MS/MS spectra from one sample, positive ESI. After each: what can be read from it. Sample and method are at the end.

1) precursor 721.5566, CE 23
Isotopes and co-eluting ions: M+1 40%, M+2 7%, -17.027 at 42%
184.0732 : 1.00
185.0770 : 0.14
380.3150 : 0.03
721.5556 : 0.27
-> [M+H]+ of PC 31:0, C39H78NO8P. The selected precursor is its M+1 isotope peak. Confidence 0.92. RT 420 s.

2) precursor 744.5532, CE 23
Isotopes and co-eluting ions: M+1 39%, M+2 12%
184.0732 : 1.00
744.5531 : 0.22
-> Likely formula C41H78NO8P ([M+H]+, ion C41H79NO8P+). A better scan would help confirm this. Confidence 0.78. RT 420 s.
Fragment ions: 744.5531: C41H79NO8P+ precursor; 184.0732: C5H15NO4P+

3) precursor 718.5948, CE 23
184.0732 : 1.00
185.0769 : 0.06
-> [M+H]+ of SM 35:1;O2, C40H81N2O6P. The selected precursor is its M+1 isotope peak. Confidence 0.92. The spectrum may be mixed. RT 420 s.

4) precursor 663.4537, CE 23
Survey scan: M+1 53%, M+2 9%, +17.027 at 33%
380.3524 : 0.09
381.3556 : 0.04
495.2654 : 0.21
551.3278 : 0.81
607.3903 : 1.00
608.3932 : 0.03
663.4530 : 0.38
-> Likely Tris(2,4-di-tert-butylphenyl)phosphate, CC(C)(C)c1ccc(OP(=O)(Oc2ccc(C(C)(C)C)cc2C(C)(C)C)Oc2ccc(C(C)(C)C)cc2C(C)(C)C)c(C(C)(C)C)c1 (C42H63O4P, [M+H]+). Confidence 0.78. RT 420 s.
Ranked candidates for C42H63O4P [M+H]+: Tris(2,4-di-tert-butylphenyl)phosphate, CC(C)(C)c1ccc(OP(=O)(Oc2ccc(C(C)(C)C)cc2C(C)(C)C)Oc2ccc(C(C)(C)C)cc2C(C)(C)C)c(C(C)(C)C)c1 (78%); other (22%)
Fragment ions: 663.4530: C42H64O4P+ precursor; 607.3903: C38H56O4P+; 551.3278: C34H48O4P+; 495.2654: C30H40O4P+

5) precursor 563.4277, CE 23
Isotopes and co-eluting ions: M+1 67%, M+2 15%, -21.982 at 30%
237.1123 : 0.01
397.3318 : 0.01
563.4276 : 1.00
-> Ion formula probably C32H60NaO6+. RT 421 s.
Fragment ions: 563.4276: C32H60NaO6+ precursor; 397.3318: C24H45O4+; 237.1123: C13H17O4+

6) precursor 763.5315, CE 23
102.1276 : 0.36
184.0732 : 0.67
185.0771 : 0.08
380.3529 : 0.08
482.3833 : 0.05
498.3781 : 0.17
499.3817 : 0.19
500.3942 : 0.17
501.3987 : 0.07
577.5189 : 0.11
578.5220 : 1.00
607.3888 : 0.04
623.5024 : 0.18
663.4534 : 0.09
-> The ion is C40H77NO10P+. The selected precursor is its M+1 isotope peak. Confidence 0.94. The spectrum may be mixed. RT 421 s.

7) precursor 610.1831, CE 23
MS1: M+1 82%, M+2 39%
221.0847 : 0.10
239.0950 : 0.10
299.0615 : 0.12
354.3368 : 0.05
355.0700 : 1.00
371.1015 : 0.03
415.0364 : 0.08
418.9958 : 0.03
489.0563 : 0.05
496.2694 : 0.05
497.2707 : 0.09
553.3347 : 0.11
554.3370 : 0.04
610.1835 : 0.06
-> Reads as siloxane background ion. Confidence 0.95. RT 421 s.

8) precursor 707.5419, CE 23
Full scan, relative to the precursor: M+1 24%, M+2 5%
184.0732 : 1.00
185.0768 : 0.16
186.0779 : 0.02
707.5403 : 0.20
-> Likely the lipid PC 30:0 (C38H76NO8P, [M+H]+). The selected precursor is its M+1 isotope peak. Confidence 0.90. RT 422 s.

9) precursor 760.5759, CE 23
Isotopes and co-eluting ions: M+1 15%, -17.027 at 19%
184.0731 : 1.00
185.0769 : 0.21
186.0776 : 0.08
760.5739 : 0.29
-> Likely the lipid PC 34:2 (C42H80NO8P, [M+H]+). The selected precursor is its M+2 isotope peak. Confidence 0.90. RT 423 s.

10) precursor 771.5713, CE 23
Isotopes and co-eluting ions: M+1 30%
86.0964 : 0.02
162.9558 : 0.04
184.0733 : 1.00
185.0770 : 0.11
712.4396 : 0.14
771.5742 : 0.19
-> Ion formula probably C43H81NO8P+. RT 423 s.

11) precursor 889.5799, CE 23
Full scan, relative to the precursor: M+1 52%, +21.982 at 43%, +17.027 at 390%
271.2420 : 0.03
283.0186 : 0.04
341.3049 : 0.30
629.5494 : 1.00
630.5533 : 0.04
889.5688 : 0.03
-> Tentatively the lipid PI 38:3 (C47H85O13P, [M+H]+). Confidence 0.64. RT 424 s.
Fragment ions: 629.5494: C41H73O4+; 341.3049: C21H41O3+

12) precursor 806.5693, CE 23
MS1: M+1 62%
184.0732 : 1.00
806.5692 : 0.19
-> [M+H]+ of PC 38:6, C46H80NO8P. A better scan would help confirm this. Confidence 0.90. RT 425 s.
Fragment ions: 806.5692: C46H81NO8P+ precursor; 184.0732: C5H15NO4P+

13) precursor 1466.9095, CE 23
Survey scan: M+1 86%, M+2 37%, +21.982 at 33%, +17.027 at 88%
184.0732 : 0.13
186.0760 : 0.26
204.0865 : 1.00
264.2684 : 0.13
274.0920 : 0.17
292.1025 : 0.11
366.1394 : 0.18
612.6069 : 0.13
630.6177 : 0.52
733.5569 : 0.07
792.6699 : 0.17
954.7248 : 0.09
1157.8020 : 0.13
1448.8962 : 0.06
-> Likely formula C73H131N3O26 ([M+H]+, ion C73H132N3O26+). Confidence 0.96. RT 425 s.
Ranked candidates for C73H131N3O26 [M+H]+: GM2 d18:1/24:1, CCCCCCCCC=CCCCCCCCCCCCCCC(=O)NC(COC1OC(CO)C(OC2OC(CO)C(OC3OC(CO)C(O)C(O)C3NC(C)=O)C(OC3(C(=O)O)CC(O)C(NC(C)=O)C(C(O)C(O)CO)O3)C2O)C(O)C1O)C(O)C=CCCCCCCCCCCCCC (30%); other (70%)
Fragment ions: 1448.8962: C73H130N3O25+; 1157.8020: C62H113N2O17+; 954.7248: C54H100NO12+; 366.1394: C14H24NO10+; 292.1025: C11H18NO8+; 274.0920: C11H16NO7+; 264.2684: C18H34N+; 204.0865: C8H14NO5+; 186.0760: C8H12NO4+; 184.0732: C9H12O4+•

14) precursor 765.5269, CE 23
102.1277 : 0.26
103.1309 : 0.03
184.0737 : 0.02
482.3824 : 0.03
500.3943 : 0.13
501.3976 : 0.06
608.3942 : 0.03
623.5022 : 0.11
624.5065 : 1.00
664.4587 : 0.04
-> The ion is C43H75NO8P+. The selected precursor is its M+1 isotope peak. The spectrum may be mixed. RT 425 s.

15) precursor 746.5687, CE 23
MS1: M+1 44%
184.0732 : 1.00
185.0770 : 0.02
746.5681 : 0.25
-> Likely formula C41H80NO8P ([M+H]+, ion C41H81NO8P+). Likely class: Glycerophospholipids. Confidence 0.87. RT 426 s.
Fragment ions: 746.5681: C41H81NO8P+ precursor; 184.0732: C5H15NO4P+

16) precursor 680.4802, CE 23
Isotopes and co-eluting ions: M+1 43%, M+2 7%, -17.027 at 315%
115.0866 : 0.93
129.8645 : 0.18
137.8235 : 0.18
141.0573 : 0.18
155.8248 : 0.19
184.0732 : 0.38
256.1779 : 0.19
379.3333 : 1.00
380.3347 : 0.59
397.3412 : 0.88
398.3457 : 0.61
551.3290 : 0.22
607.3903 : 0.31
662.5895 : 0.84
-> The ion is C42H67NO4P+. This ion alone may not settle the call. RT 426 s.

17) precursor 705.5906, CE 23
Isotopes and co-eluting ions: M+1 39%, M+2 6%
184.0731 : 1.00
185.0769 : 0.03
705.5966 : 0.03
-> Likely formula C39H81N2O6P ([M+H]+, ion C39H82N2O6P+). Confidence 0.88. RT 426 s.
Fragment ions: 705.5966: C39H82N2O6P+ precursor; 184.0731: C5H15NO4P+

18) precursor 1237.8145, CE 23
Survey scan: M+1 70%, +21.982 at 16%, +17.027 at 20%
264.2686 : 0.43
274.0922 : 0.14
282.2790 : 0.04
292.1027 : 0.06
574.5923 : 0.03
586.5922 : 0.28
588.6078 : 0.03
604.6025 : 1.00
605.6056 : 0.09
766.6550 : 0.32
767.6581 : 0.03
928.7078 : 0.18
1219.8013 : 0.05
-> Likely formula C63H116N2O21 ([M+H]+, ion C63H117N2O21+). Some main peaks are unassigned, so the spectrum may be mixed. RT 427 s.

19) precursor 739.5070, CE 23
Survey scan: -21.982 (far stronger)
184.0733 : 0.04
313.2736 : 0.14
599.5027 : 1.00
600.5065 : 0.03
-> Tentatively the lipid PE 34:2 (C39H74NO8P, [M+Na]+). The selected precursor is its M+1 isotope peak. Confidence 0.69. RT 427 s.

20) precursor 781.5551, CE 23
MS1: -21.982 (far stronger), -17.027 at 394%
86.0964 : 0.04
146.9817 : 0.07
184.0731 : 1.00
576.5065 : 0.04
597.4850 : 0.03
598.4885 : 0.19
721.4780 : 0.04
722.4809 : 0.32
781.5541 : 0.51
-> Tentatively the lipid PC 36:5 (C44H78NO8P, [M+H]+). The selected precursor is its M+1 isotope peak. Confidence 0.65. RT 428 s.

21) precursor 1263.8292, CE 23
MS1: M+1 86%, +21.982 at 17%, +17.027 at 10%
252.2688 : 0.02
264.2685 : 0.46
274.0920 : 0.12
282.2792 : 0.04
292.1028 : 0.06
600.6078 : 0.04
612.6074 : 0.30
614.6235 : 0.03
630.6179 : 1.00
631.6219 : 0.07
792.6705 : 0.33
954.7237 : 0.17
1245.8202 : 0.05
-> The ion is C65H119N2O21+. Some main peaks are unassigned, so the spectrum may be mixed. RT 429 s.

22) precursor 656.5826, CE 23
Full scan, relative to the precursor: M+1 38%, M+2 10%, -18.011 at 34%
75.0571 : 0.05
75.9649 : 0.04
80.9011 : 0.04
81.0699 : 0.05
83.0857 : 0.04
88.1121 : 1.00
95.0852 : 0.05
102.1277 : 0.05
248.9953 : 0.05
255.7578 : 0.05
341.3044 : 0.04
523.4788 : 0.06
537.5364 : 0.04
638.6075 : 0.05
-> The ion is C39H78NO6+. A better scan would help confirm this. Confidence 0.93. RT 429 s.
Fragment ions: 341.3044: C21H41O3+; 95.0852: C7H11+; 83.0857: C6H11+; 81.0699: C6H9+

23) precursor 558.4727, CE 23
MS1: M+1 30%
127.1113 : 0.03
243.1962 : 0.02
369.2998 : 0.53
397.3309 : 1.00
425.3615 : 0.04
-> Likely formula C32H60O6 ([M+NH4]+, ion C32H64NO6+). Confidence 1.00. RT 429 s.
Fragment ions: 425.3615: C26H49O4+; 397.3309: C24H45O4+; 369.2998: C22H41O4+

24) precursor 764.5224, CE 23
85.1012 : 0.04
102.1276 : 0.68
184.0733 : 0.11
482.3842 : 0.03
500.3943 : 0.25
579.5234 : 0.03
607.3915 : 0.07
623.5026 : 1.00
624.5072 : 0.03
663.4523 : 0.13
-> The ion is C43H75NO8P+. Likely class: Glycerophospholipids. A better scan would help confirm this. Confidence 0.93. The spectrum may be mixed. RT 429 s.
Fragment ions: 663.4523: C42H64O4P+; 623.5026: C41H67O4+; 184.0733: C5H15NO4P+; 102.1276: C6H16N+; 85.1012: C6H13+

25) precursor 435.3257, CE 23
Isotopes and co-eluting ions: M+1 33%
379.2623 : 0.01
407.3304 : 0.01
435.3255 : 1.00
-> Ion formula probably C30H43O2+. Confidence 0.67. RT 429 s.
Ranked candidates for C30H42O2 [M+H]+: CC(C)(C)C1=CC(=CC=C2C=C(C(C)(C)C)C(=O)C(C(C)(C)C)=C2)C=C(C(C)(C)C)C1=O (30%); CCC(C)C1=CC(=CC=C2C=C(C(C)CC)C(=O)C(C(C)CC)=C2)C=C(C(C)CC)C1=O (4%); other (66%)
Fragment ions: 435.3255: C30H43O2+ precursor; 407.3304: C29H43O+; 379.2623: C26H35O2+

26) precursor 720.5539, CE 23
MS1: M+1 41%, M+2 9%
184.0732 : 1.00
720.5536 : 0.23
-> [M+H]+ of PC 31:0, C39H78NO8P. A better scan would help confirm this. Confidence 0.92. RT 430 s.
Fragment ions: 720.5536: C39H79NO8P+ precursor; 184.0732: C5H15NO4P+

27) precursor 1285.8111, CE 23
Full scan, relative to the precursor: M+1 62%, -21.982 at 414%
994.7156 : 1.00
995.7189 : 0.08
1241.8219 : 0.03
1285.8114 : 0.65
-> Likely formula C65H118N2O21 ([M+Na]+, ion C65H118N2NaO21+). Confidence 0.85. RT 430 s.
Ranked candidates for C65H118N2O21 [M+Na]+: GM3 d18:1/24:1, CCCCCCCCC=CCCCCCCCCCCCCCC(=O)NC(COC1OC(CO)C(OC2OC(CO)C(O)C(OC3(C(=O)O)CC(O)C(NC(C)=O)C(C(O)C(O)CO)O3)C2O)C(O)C1O)C(O)C=CCCCCCCCCCCCCC (19%); CCCCCC=CC=CCCCCCCCCCCCCC(=O)NC(COC1OC(CO)C(OC2OC(CO)C(O)C(OC3(C(=O)O)CC(O)C(NC(C)=O)C(C(O)C(O)CO)O3)C2O)C(O)C1O)C(O)CCCCCCCCCCCCCCCCC (6%); CCCCCCC=CCCCCCCCCCC(=O)NC(COC1OC(CO)C(OC2OC(CO)C(O)C(OC3(C(=O)O)CC(O)C(NC(C)=O)C(C(O)C(O)CO)O3)C2O)C(O)C1O)C(O)C=CCCCCCCCCCCCCCCCCCCC (5%); other (70%)

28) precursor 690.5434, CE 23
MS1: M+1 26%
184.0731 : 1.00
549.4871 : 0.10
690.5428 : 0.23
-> Likely the lipid PC O-30:1 (C38H76NO7P, [M+H]+). Confidence 0.81. RT 430 s.
Fragment ions: 690.5428: C38H77NO7P+ precursor; 549.4871: C35H65O4+; 184.0731: C5H15NO4P+

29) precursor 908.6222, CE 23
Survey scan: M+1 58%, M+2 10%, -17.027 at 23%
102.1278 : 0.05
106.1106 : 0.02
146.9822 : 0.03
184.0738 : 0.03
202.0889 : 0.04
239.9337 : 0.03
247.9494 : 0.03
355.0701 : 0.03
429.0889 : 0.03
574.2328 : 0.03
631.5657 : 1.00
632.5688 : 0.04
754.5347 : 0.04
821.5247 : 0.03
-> Likely formula C47H87O13P ([M+NH4]+, ion C47H91NO13P+). Confidence 0.73. RT 432 s.
Fragment ions: 631.5657: C41H75O4+

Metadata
Organism: Homo sapiens
Acquired on: Thermo Orbitrap Exploris 240
Sample: treatment: HCMV infection (TB40/E-GFP); time: 72 hours post infection; strain: HFF-hTERT fibroblasts; material: cultured fibroblast cells; chromatography: Reversed phase; Phenomenex Kinetex C18 (100 x 2.1mm,2.6um)
Title: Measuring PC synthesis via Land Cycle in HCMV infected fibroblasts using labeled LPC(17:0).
